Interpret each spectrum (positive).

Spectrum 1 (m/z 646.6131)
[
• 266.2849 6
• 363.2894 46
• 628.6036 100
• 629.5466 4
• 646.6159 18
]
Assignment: Mass differences fit H2O to 628.6036. A weak lead: Cer 42:3;O2, C42H79NO3, [M+H]+. Estimated probability 0.63. Observed at 20.0 min.

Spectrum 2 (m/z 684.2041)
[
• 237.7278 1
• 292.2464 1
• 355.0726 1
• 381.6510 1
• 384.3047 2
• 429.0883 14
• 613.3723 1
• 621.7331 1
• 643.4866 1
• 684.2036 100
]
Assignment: Reads as siloxane background ion. This scan alone may not settle the call. Estimated probability 0.93. Observed at 19.8 min.

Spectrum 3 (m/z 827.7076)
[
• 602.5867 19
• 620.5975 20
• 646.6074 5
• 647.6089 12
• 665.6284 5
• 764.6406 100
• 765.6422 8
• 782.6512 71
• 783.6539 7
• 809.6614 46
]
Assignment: Mass differences fit C2H7N to 782.6512. Ion C48H95N2O8+, likely [M+NH4]+ of C48H91NO8; structure open. This scan alone may not settle the call. Estimated probability 0.79. Observed at 19.2 min.

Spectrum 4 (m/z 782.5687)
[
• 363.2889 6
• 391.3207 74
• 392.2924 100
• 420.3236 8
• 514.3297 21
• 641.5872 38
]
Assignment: Best ion formula, uncertain: C42H82NNaO8P+. Estimated probability 0.53. Observed at 19.9 min.

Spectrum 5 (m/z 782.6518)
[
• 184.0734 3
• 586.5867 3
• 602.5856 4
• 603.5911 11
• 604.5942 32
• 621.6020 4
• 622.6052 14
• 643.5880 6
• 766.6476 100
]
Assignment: Ion formula C46H88NO8+; adduct and structure open. Much of the strong signal is not assigned to this ion. Observed at 19.3 min.

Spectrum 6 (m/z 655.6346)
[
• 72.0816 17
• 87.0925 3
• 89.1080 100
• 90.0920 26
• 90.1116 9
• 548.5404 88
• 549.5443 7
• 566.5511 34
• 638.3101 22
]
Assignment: Low-mass fragments fit 90.0920 C4H12NO+, 89.1080 C4H13N2+, 72.0816 C4H10N+. Formula candidates: C40H83N2O4+, score 0.38. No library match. Observed at 19.3 min.

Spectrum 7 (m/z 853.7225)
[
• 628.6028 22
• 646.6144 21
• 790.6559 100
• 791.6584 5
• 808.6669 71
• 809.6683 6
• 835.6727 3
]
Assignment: Mass differences fit C2H7N to 808.6669. Ion C50H97N2O8+, likely [M+NH4]+ of C50H93NO8; structure open. This scan alone may not settle the call. Estimated probability 0.86. Observed at 19.3 min.

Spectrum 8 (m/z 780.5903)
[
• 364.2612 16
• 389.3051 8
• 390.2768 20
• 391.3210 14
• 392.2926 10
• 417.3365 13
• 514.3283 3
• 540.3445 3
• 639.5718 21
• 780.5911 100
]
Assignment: Mass differences fit C2H8NO4P to 639.5718. Probably PE O-40:5, C45H82NO7P, as [M+H]+. This scan alone may not settle the call. Estimated probability 0.72. Observed at 19.3 min.

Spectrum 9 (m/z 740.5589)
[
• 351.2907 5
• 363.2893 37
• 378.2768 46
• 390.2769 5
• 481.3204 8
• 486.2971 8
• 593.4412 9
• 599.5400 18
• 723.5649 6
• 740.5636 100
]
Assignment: Mass differences fit C2H8NO4P to 599.5400. Fragment formulas: 599.5400 C40H71O3+, 486.2971 C25H45NO6P+, 363.2893 C23H39O3+, 351.2907 C22H39O3+. Ion C42H79NO7P+, likely [M+H]+ of C42H78NO7P; structure open. Estimated probability 0.84. Observed at 18.8 min.

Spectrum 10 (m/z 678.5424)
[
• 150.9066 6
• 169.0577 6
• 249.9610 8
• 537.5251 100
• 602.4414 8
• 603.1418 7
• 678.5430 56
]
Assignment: Mass differences fit C2H8NO4P to 537.5251. Best ion formula, uncertain: C37H77NO7P+. Estimated probability 0.67. Observed at 18.9 min.

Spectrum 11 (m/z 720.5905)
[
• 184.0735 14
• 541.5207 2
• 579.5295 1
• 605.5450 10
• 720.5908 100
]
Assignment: Probably PC O-32:0, C40H82NO7P, as [M+H]+. Estimated probability 0.83. Observed at 18.9 min.

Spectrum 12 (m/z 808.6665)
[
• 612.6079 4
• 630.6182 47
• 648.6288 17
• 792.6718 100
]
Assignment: Best ion formula, uncertain: C48H90NO8+. This scan alone may not settle the call. Observed at 19.8 min.

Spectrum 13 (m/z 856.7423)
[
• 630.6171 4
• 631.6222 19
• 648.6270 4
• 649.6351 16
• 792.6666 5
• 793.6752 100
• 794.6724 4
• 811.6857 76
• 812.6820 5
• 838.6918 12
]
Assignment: Mass differences fit C2H7N to 811.6857. Fragment formulas: 811.6857 C52H91O6+, 793.6752 C52H89O5+. Best ion formula, uncertain: C54H98NO6+. Observed at 19.8 min.

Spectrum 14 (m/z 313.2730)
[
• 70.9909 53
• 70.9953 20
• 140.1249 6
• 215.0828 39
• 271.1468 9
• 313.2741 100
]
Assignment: Ion formula C19H37O3+; adduct and structure open. Possibly formed in the source. Much of the strong signal is not assigned to this ion. Observed at 19.3 min.

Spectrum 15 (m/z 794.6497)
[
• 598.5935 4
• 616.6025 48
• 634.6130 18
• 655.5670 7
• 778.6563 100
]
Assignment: Ion formula C47H88NO8+; adduct and structure open. This scan alone may not settle the call. Observed at 19.5 min.

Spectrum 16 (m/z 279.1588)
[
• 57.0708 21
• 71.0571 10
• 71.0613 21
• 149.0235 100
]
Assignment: Low-mass fragments fit 71.0613 C3H7N2+, 57.0708 C4H9+. Formula candidates: C10H24N4O3P+, score 0.11. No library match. Observed at 20.0 min.

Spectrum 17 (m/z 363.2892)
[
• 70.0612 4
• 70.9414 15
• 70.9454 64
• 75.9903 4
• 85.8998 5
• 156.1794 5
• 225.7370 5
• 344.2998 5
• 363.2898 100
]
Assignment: Best ion formula, uncertain: C23H39O3+. Possibly formed in the source. Observed at 20.0 min.

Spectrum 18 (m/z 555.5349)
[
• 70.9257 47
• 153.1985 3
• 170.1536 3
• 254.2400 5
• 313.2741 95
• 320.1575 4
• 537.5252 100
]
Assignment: Mass differences fit H2O to 537.5252. Peaks explained: 537.5252 C35H69O3+, 313.2741 C19H37O3+. Best ion formula, uncertain: C35H71O4+. Estimated probability 0.86. Observed at 19.2 min.

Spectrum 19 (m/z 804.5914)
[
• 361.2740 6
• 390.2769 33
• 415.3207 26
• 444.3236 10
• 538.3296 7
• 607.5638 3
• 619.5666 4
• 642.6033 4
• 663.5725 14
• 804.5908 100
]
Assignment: Mass differences fit C2H8NO4P to 663.5725. Assigned ions: 619.5666 C40H75O4+, 538.3296 C29H49NO6P+, 444.3236 C24H47NO4P+, 415.3207 C27H43O3+, 361.2740 C23H37O3+. A weak lead: PE O-42:7, C47H82NO7P, [M+H]+. Estimated probability 0.50. Observed at 19.0 min.

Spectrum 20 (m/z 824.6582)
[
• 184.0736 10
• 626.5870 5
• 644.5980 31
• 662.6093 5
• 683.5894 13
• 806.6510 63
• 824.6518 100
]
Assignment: Mass differences fit H2O to 806.6510, C6H12O6 to 644.5980. No formula scored well. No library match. Observed at 19.2 min.

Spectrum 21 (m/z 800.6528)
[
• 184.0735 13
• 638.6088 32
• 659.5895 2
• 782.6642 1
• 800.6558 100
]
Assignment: A weak lead: PC O-38:2, C46H91NO7P, [M]+. Estimated probability 0.56. Observed at 19.5 min.

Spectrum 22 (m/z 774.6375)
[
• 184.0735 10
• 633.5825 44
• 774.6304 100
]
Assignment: Ion C44H89NO7P+, likely [M+H]+ of C44H88NO7P; structure open. This scan alone may not settle the call. Estimated probability 0.80. Observed at 20.0 min.

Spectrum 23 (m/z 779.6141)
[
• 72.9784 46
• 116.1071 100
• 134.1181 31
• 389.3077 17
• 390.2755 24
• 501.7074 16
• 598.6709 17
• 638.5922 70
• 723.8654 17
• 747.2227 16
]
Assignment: Mass differences fit C2H8NO4P to 638.5922. Low-mass fragments fit 134.1181 C6H16NO2+. No formula scored well. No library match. Observed at 19.8 min.

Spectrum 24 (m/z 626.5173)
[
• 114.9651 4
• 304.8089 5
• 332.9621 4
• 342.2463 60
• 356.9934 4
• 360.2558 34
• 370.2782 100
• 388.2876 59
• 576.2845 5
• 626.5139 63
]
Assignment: Ion C37H72NO4S+, likely [M+H]+ of C37H71NO4S; structure open. Likely class: Carboxylic acids and derivatives. This scan alone may not settle the call. Estimated probability 0.78. Observed at 19.5 min.

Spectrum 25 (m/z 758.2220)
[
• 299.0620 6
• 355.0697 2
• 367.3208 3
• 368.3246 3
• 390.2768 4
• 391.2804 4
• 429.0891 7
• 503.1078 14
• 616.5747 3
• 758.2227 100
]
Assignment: Reads as siloxane background ion. This scan alone may not settle the call. Estimated probability 0.93. Observed at 19.6 min.

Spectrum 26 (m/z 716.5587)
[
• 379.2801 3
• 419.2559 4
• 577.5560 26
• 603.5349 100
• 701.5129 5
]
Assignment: Best ion formula, uncertain: C40H79NO7P+. Likely class: Glycerophospholipids. This scan alone may not settle the call. Estimated probability 0.80. Observed at 19.3 min.

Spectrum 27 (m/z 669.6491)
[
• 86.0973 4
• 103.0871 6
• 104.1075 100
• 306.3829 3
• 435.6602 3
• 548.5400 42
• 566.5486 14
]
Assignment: Low-mass fragments fit 104.1075 C5H14NO+, 103.0871 C4H11N2O+. Formula candidates: C41H85N2O4+, score 0.34. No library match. Observed at 19.2 min.

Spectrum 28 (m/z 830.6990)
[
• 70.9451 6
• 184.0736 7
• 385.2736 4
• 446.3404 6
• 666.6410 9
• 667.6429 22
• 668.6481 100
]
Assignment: Mass differences fit C6H10O5 to 668.6481. A weak lead: PC O-40:1, C48H96NO7P, [M+H]+. This scan alone may not settle the call. Estimated probability 0.69. Observed at 19.5 min.

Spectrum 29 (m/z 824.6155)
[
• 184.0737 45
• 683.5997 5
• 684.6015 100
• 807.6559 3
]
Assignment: Peaks explained: 684.6015 C41H83NO4P+, 683.5997 C45H79O4+, 184.0737 C5H15NO4P+. Best ion formula, uncertain: C47H87NO8P+. Estimated probability 0.89. Observed at 19.5 min.

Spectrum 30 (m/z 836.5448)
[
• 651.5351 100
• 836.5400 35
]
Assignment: Best ion formula, uncertain: C46H79NO10P+. Estimated probability 0.82. Observed at 19.7 min.

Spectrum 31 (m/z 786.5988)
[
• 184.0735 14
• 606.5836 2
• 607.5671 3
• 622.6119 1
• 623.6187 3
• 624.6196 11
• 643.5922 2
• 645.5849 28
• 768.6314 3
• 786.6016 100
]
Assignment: Mass differences fit C2H8NO4P to 645.5849. Main product ions: 645.5849 C42H77O4+, 607.5671 C39H75O4+, 184.0735 C5H15NO4P+. Best ion formula, uncertain: C44H85NO8P+. Estimated probability 0.82. Observed at 19.5 min.

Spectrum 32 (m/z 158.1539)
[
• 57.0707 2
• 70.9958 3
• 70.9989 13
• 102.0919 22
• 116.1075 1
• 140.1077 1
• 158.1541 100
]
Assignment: Mass differences fit C4H8 to 102.0919. Peaks explained: 102.0919 C5H12NO+, 57.0707 C4H9+. Ion C9H20NO+, likely [M+H]+ of C9H19NO; structure open. Estimated probability 0.79. Observed at 19.3 min.

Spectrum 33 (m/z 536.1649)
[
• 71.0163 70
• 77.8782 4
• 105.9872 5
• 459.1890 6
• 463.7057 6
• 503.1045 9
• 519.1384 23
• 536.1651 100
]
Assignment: Reads as siloxane background ion. This scan alone may not settle the call. Estimated probability 0.93. Observed at 19.6 min.

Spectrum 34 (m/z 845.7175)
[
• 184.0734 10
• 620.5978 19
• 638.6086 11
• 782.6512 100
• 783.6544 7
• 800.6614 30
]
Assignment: Mass differences fit C2H7N to 800.6614. Best ion formula, uncertain: C48H97N2O9+. Another ion of the same compound would help confirm this. Estimated probability 0.52. Observed at 19.7 min.

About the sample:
Species: Mus musculus
Instrument: Q Exactive
Study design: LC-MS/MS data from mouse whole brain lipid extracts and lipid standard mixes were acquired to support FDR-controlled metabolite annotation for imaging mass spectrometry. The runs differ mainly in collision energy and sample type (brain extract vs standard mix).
Material: whole brain
Extract: chloroform lipid extract, 3x diluted
Genotype: wild type
Dataset: MetaboLights MTBLS378 - GNPS FDR-controlled metabolite annotation for high-resolution imaging mass spectrometry imaging MS (LC-MS assay)
Tags: GNPS Metabolomics MetaboLights
